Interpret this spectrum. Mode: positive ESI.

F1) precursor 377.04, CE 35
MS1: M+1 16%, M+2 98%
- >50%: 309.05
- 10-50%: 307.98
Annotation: Likely inorganic or metal-containing ion. A better scan would help confirm this. Observed at 17.1 min.

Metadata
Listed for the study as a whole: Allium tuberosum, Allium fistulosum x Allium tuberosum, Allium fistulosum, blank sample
MS platform: LTQ-FT (Thermo Fisher Scientific)
Sample: tissue: leaf; cultivar: Nissatonegi; organism: Allium fistulosum
Project: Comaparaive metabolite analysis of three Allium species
